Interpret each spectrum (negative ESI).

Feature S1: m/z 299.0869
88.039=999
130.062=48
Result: Formula candidates: C12H15N2O7- (84% of fragment height). Small ions: 88.039 C3H6NO2-. tR 5.6 min.

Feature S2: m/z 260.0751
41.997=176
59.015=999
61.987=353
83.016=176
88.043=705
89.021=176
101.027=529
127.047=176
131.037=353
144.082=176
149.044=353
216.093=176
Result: Best ion formula, uncertain: C8H13F3NO5-. This ion alone may not settle the call. tR 5.6 min.
Peak assignments: 41.997: CNO- | 59.015: C2H3O2- | 83.016: CH4FO3- | 89.021: C4H3F2- | 144.082: C7H11FNO- | 149.044: C5H9O5-

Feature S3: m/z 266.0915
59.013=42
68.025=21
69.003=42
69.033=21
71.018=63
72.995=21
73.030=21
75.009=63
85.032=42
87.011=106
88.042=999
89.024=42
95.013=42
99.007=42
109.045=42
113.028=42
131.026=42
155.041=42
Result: Small ions: 88.042 C3H6NO2-, 75.009 C2H3O3-. tR 5.6 min.

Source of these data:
Source: Homo sapiens
Acquired on: ABI Sciex 6600 TripleTOF
Genotype: circLARP2 knockout
Material: Cultured cells
Strain: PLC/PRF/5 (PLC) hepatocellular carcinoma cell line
Sample: chromatography: HILIC; ACQUITY UPLC BEH Amide (100 x 2.1mm,1.7um)
Data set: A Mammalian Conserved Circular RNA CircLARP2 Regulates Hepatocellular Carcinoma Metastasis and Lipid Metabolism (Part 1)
